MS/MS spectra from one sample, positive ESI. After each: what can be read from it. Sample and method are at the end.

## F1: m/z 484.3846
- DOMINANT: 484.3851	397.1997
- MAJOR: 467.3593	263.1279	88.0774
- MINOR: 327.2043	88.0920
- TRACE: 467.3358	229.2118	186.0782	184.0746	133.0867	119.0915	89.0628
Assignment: Ion formula probably C24H54NO8+. The call may need more than this one scan. It comes off at 72 s.

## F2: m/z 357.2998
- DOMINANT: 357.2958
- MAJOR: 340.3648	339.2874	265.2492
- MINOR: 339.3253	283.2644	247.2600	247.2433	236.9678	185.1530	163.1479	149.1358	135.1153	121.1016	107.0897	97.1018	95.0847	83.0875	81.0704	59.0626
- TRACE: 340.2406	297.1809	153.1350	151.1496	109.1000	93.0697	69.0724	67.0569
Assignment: Small ions: 151.1496 C11H19+, 121.1016 C9H13+, 97.1018 C7H13+, 81.0704 C6H9+. It comes off at 76 s.

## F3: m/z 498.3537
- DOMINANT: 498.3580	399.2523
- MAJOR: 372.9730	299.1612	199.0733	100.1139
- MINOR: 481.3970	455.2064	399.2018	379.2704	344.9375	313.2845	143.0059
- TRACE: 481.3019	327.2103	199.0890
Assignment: Ranked ion formulas (unconfirmed): C24H53NO7P+ (score 0.20, explains 45%). It comes off at 75 s.

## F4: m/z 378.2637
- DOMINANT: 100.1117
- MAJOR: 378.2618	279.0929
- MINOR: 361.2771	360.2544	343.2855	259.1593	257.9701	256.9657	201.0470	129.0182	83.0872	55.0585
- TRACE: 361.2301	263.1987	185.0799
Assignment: Likely formula C22H35NO4 ([M+H]+, ion C22H36NO4+). Likely class: Benzene and substituted derivatives. This scan alone may not settle the call. (p = 0.79). It comes off at 74 s.
Possible structures for C22H35NO4 [M+H]+ (probability): CCCCCCCCOC(=O)c1ccccc1C(=O)OCCN(CC)CC: 0.14; not listed: 0.86
Peak assignments: 378.2618 C22H36NO4+ precursor; 360.2544 C22H34NO3+; 129.0182 C5H5O4+; 100.1117 C6H14N+

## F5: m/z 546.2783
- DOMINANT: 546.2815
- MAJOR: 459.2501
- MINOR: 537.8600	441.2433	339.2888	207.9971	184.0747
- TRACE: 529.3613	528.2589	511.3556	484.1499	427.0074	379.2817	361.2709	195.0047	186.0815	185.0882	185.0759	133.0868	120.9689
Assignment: Probably LPS 18:1, C24H46NO9P, as [M+Na]+. (p = 0.89). It comes off at 73 s.
Peak assignments: 546.2815 C24H46NNaO9P+ precursor; 441.2433 C23H38O6P+; 379.2817 C21H40NaO4+; 361.2709 C21H38NaO3+; 207.9971 C3H8NNaO6P+; 133.0868 C6H13O3+; 120.9689 C2H2O4P+

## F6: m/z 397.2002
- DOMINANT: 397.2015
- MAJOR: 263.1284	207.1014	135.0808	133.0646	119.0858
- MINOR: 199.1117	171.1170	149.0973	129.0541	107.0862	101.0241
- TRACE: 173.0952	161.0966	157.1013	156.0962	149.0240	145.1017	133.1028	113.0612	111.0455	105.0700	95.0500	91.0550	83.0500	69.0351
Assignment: Ion formula probably C24H29O5+. (p = 0.58). It comes off at 74 s.
Possible structures for C24H30O6 [M+H-H2O]+ (probability): Dimethyldibenzylidene sorbitol, Cc1ccc(C2OC3COC(c4ccc(C)c(C)c4)OC3C(C(O)CO)O2)cc1C: 0.10; Cc1cc(C)cc(C2OC3COC(c4cc(C)cc(C)c4)OC3C(C(O)CO)O2)c1: 0.03; not listed: 0.87
Peak assignments: 397.2015 C24H29O5+ precursor; 263.1284 C15H19O4+; 207.1014 C12H15O3+; 199.1117 C14H15O+; 171.1170 C13H15+; 161.0966 C11H13O+; 157.1013 C12H13+; 149.0973 C10H13O+; 149.0240 C8H5O3+; 145.1017 C11H13+; 135.0808 C9H11O+; 133.0646 C9H9O+; 129.0541 C6H9O3+; 119.0858 C9H11+; 107.0862 C8H11+; 105.0700 C8H9+; 101.0241 C4H5O3+; 95.0500 C6H7O+; 91.0550 C7H7+; 83.0500 C5H7O+

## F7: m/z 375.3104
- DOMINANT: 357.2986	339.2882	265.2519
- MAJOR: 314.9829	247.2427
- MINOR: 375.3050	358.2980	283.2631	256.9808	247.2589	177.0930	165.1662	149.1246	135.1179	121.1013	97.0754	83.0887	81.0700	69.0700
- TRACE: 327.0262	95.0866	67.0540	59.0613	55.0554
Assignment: Tentatively the lipid MG 18:0;O (C21H42O5, [M+H]+). (p = 0.66). It comes off at 76 s.
Peak assignments: 357.2986 C21H41O4+; 339.2882 C21H39O3+; 283.2631 C18H35O2+; 265.2519 C18H33O+; 247.2427 C18H31+; 135.1179 C10H15+; 121.1013 C9H13+; 81.0700 C6H9+; 69.0700 C5H9+

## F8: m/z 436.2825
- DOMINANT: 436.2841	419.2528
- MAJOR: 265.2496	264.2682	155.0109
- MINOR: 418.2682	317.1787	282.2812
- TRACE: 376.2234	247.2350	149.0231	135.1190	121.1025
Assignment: Composition C21H43NO6P+; not identified further. It comes off at 92 s.

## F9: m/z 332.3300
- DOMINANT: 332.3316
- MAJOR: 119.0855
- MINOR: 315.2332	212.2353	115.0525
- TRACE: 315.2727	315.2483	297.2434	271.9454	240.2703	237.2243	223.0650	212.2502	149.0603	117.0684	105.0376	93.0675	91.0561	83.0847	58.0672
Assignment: Composition C23H42N+; not identified further. This scan alone may not settle the call. It comes off at 81 s.

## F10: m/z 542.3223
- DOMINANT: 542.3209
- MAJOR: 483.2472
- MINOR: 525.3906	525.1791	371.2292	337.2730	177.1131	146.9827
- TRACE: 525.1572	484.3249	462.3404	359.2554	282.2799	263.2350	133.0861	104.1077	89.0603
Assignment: Tentatively the lipid LPC 18:2 (C26H50NO7P, [M+Na]+). (p = 0.54). It comes off at 80 s.
Peak assignments: 542.3209 C26H50NNaO7P+ precursor; 483.2472 C23H41NaO7P+; 359.2554 C21H36NaO3+; 282.2799 C18H36NO+; 146.9827 C2H5NaO4P+; 104.1077 C5H14NO+

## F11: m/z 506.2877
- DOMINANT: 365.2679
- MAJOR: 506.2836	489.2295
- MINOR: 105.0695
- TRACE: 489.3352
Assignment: Ion formula probably C24H45NO8P+. (p = 0.69). It comes off at 93 s.
Peak assignments: 506.2836 C24H45NO8P+ precursor; 365.2679 C22H37O4+; 105.0695 C8H9+

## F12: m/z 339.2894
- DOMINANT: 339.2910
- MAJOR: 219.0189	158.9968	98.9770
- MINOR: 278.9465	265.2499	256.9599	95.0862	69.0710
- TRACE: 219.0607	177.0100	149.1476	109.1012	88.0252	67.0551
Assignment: Small ions: 95.0862 C7H11+, 69.0710 C5H9+. It comes off at 82 s.

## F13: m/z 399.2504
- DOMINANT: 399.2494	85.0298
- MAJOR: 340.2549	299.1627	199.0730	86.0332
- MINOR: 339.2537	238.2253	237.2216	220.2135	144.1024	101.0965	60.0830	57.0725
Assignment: Composition C18H40O7P+; not identified further. This scan alone may not settle the call. It comes off at 74 s.

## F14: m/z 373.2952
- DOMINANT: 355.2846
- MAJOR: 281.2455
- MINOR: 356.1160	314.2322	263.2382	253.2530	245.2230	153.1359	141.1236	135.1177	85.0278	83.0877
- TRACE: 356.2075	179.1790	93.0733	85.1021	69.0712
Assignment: Ion formula probably C21H41O5+. This scan alone may not settle the call. (p = 0.83). It comes off at 84 s.
Peak assignments: 355.2846 C21H39O4+; 263.2382 C18H31O+; 253.2530 C17H33O+; 135.1177 C10H15+; 85.0278 C4H5O2+

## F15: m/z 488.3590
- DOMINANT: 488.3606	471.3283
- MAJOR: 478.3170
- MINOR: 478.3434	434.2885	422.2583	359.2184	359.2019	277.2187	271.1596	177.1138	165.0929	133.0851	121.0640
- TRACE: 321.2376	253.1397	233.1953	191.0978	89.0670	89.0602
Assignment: Composition C26H50NO7+; not identified further. This scan alone may not settle the call. It comes off at 75 s.

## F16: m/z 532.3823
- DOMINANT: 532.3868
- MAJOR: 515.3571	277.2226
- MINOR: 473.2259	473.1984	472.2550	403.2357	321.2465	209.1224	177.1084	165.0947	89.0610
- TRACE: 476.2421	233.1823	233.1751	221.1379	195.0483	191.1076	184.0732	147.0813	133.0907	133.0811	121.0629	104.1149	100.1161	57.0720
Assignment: Composition C28H54NO8+; not identified further. This scan alone may not settle the call. It comes off at 76 s.

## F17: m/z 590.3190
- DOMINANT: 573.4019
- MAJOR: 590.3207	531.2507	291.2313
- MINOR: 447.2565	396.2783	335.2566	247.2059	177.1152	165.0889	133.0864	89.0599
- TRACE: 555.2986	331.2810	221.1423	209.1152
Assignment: Ion formula probably C30H50NNaO7P+. This scan alone may not settle the call. It comes off at 81 s.

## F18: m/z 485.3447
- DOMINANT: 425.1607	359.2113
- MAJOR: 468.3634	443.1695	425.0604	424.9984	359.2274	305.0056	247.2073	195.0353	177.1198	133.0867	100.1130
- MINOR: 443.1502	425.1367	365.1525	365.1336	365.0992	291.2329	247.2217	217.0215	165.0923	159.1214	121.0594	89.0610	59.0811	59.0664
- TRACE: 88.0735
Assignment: Ion formula probably C27H49O7+. This ion alone may not settle the call. It comes off at 93 s.

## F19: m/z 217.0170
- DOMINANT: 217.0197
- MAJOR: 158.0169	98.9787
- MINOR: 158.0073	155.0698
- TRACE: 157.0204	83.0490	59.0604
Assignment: Reads as iron adduct ion (FeC10H11NO+). (p = 0.55). It comes off at 84 s.

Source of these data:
Organism or sample type: Mus musculus
Study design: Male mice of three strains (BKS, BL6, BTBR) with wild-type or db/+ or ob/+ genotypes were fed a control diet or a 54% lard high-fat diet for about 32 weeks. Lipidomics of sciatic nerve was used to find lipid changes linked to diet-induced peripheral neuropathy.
Run details: treatment: high-fat diet (54% kcal lard); time: 36 weeks of age; genotype: db/+ heterozygote; method: QTOF positive mode; strain: BKS (C57BLKS/J); material: sciatic nerve
Title: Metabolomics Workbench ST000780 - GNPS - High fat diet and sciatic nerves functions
